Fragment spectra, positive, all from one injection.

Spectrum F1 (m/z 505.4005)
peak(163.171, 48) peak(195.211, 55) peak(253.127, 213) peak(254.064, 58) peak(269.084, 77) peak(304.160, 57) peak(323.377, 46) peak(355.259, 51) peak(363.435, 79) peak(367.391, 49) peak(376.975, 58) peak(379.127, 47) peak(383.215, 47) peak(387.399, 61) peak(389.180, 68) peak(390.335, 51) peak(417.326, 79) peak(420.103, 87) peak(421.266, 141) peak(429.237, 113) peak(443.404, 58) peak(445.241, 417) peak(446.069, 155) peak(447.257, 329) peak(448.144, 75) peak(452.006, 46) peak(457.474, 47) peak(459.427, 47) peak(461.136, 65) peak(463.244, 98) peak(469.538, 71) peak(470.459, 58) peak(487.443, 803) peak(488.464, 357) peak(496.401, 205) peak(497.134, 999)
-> Tentative composition C30H53N2O4+. This scan alone may not settle the call. Retention time: 26.5 min.

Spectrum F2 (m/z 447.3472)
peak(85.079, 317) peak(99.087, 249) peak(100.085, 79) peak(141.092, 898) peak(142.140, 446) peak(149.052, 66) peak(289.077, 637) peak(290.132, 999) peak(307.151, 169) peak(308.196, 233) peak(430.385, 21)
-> Tentative composition C28H47O4+. Much of the strong signal is not assigned to this ion. Retention time: 26.0 min.

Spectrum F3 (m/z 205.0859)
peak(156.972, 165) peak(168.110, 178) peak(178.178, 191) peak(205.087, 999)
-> Tentative composition C12H13O3+. Retention time: 26.3 min.

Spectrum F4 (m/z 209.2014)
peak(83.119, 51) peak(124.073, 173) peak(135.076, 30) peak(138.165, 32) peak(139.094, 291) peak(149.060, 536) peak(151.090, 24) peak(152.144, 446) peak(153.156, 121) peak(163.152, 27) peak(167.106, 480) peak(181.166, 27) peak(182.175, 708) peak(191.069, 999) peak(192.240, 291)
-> The ion is C13H25N2+. This scan alone may not settle the call. Retention time: 26.0 min.

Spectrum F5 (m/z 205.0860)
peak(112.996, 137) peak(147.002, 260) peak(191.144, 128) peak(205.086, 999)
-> Tentative composition C12H13O3+. Retention time: 26.1 min.

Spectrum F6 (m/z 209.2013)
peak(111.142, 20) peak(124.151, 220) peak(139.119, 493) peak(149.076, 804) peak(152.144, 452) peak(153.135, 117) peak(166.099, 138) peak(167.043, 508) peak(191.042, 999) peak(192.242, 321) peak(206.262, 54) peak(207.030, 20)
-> The ion is C13H25N2+. This scan alone may not settle the call. Retention time: 26.5 min.

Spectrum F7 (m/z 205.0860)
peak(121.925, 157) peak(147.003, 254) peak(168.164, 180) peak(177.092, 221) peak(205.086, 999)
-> Tentative composition C12H13O3+. This scan alone may not settle the call. Retention time: 26.4 min.

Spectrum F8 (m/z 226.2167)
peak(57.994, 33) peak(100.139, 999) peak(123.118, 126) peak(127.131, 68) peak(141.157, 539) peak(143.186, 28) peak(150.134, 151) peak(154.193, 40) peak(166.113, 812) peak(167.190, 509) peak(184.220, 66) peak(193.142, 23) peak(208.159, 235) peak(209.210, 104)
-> Tentative composition C14H28NO+. This scan alone may not settle the call. Retention time: 26.5 min.

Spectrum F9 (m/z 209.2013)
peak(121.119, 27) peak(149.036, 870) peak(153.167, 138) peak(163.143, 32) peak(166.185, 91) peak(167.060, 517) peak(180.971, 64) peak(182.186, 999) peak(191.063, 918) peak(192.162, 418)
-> The ion is C13H25N2+. This scan alone may not settle the call. Retention time: 26.3 min.

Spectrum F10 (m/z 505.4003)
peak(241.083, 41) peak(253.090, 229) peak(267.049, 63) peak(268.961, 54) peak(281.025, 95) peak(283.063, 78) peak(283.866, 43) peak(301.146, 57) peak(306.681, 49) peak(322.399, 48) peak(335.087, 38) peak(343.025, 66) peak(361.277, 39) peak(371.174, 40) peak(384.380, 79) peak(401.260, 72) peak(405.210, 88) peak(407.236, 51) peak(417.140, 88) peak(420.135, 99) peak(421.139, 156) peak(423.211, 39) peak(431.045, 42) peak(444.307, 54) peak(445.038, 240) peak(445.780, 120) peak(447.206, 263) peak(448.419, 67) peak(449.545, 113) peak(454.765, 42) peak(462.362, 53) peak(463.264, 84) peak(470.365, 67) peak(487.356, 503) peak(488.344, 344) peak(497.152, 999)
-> Tentative composition C30H53N2O4+. This scan alone may not settle the call. Retention time: 26.3 min.

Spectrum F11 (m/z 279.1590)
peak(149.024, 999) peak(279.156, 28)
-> C16H23O4+; most likely C16H22O4 as [M+H]+. No structure assigned. Retention time: 26.3 min.
Ranked candidates for C16H22O4 [M+H]+: Octyl hydrogen phthalate, CCCCCCCCOC(=O)c1ccccc1C(=O)O, p=0.28; Dibutyl phthalate, CCCCOC(=O)c1ccccc1C(=O)OCCCC, p=0.07; Diisobutyl phthalate, CC(C)COC(=O)c1ccccc1C(=O)OCC(C)C, p=0.06; other, p=0.59

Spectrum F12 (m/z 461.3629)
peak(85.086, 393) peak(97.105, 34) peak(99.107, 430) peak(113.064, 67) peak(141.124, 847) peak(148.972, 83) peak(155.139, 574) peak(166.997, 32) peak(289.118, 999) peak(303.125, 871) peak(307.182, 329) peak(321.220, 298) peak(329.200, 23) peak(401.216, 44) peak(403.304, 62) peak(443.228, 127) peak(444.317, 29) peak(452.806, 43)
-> The ion is C29H49O4+. This scan alone may not settle the call. Much of the strong signal is not assigned to this ion. Retention time: 26.4 min.

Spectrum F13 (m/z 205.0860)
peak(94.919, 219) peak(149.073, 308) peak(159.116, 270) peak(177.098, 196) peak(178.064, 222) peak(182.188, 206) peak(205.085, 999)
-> Tentative composition C12H13O3+. This scan alone may not settle the call. Retention time: 26.6 min.

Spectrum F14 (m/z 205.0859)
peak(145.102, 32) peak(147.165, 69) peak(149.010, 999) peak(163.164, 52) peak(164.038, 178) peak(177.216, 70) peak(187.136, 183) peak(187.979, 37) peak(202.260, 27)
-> Tentative composition C12H13O3+. Much of the strong signal is not assigned to this ion. Retention time: 26.3 min.

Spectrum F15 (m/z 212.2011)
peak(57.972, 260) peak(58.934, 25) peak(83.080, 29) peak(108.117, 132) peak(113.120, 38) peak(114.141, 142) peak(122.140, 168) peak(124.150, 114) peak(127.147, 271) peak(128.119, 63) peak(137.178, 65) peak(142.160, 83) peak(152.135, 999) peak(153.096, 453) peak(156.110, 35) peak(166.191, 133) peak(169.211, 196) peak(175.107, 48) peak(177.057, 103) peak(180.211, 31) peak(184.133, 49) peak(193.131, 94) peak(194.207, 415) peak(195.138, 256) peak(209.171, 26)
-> Fragments with one fitting formula: 142.160 C9H20N+. Retention time: 26.4 min.

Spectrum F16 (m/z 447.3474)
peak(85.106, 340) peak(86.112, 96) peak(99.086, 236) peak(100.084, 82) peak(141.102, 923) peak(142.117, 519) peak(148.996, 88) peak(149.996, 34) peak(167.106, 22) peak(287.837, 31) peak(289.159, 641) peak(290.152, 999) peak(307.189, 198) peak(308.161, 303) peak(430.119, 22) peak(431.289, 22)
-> Tentative composition C28H47O4+. Much of the strong signal is not assigned to this ion. Retention time: 26.5 min.

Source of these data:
Organism: Homo sapiens
Mass spectrometer: LTQ Velos ETD
Preparation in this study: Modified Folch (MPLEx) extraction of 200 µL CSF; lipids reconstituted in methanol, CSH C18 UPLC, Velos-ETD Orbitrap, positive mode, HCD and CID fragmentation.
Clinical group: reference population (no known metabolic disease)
Material: cerebrospinal fluid
Method: lipidomics LC-MS/MS positive mode
Data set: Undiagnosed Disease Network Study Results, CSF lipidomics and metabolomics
